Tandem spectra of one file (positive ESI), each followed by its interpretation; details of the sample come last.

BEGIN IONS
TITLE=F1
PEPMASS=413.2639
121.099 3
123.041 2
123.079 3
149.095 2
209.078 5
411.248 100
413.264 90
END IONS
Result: Ion formula probably C24H38NaO4+. This scan alone may not settle the call. RT = 6.2 min

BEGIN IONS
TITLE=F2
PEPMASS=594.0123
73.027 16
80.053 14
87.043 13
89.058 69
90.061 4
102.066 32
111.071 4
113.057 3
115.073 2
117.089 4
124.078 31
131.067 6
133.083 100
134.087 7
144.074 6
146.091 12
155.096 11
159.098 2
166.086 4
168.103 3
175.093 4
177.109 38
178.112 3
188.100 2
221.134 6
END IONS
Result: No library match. No confident formula. Low-mass fragments fit 146.091 C5H12N3O2+, 89.058 C4H9O2+, 87.043 C4H7O2+, 73.027 C3H5O2+. Possible markers: 89.058 (polyethylene glycol unit). RT = 4.9 min

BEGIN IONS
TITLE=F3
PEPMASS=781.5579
89.060 4
113.060 4
123.041 5
133.085 11
177.111 7
195.097 4
221.139 4
309.255 46 C23H33+
310.259 15
311.262 4
319.240 4 C24H31+
325.252 27 C23H33O+
326.257 14
327.259 4
337.252 18 C24H33O+
353.247 11 C24H33O2+
354.247 7
355.261 90 C24H35O2+
356.266 24
371.256 76 C24H35O3+
372.261 55
373.272 100 C24H37O3+
374.275 29
389.265 16 C24H37O4+
390.269 10
391.282 35 C24H39O4+
392.285 14
551.296 5
END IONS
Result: Ion formula probably C48H77O8+. This scan alone may not settle the call. RT = 6.2 min

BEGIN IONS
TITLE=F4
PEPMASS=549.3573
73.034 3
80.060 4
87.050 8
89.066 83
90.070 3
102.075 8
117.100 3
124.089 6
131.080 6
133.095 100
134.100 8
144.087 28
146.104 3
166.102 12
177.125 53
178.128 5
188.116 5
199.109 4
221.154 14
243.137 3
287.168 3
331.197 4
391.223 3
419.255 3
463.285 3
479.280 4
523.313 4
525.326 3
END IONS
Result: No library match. No confident formula. Low-mass fragments fit 133.095 C5H13N2O2+, 131.080 C5H11N2O2+. RT = 4.5 min

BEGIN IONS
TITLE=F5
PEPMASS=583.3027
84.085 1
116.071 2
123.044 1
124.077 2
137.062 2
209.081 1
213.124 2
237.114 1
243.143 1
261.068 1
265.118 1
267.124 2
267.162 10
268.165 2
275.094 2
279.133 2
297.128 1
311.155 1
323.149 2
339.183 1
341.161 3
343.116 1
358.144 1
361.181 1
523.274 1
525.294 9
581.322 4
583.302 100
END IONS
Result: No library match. No confident formula. Low-mass fragments fit 124.077 C7H10NO+, 116.071 C5H10NO2+. RT = 3.9 min

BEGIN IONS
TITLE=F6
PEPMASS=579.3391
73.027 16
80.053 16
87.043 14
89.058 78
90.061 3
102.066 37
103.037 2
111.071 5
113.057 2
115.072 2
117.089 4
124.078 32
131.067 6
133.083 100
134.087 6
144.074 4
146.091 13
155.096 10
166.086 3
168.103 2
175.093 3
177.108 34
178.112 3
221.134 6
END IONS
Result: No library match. No confident formula. Low-mass fragments fit 89.058 C4H9O2+, 87.043 C4H7O2+, 73.027 C3H5O2+. Possible markers: 89.058 (polyethylene glycol unit). RT = 5.0 min

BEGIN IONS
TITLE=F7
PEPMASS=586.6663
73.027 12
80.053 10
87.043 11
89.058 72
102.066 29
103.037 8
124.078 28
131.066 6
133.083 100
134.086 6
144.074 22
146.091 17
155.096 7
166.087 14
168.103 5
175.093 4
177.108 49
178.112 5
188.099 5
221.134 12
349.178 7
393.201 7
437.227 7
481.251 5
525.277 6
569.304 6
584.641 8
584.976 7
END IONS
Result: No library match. No confident formula. Low-mass fragments fit 89.058 C4H9O2+, 87.043 C4H7O2+, 73.027 C3H5O2+. Possible markers: 89.058 (polyethylene glycol unit). RT = 5.0 min

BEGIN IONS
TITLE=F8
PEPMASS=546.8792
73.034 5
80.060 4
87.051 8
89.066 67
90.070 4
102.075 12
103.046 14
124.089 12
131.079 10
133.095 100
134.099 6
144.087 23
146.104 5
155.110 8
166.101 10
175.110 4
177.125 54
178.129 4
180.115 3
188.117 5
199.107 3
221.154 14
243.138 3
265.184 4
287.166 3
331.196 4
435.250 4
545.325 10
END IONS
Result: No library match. No confident formula. Low-mass fragments fit 133.095 C5H13N2O2+, 131.079 C5H11N2O2+. RT = 4.5 min

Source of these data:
Species: Homo sapiens
Mass spectrometer: maXis
Material: feces (swab extract)
Extract: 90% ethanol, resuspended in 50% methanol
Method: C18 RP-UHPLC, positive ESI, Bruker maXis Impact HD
Data set: feeding study
Repository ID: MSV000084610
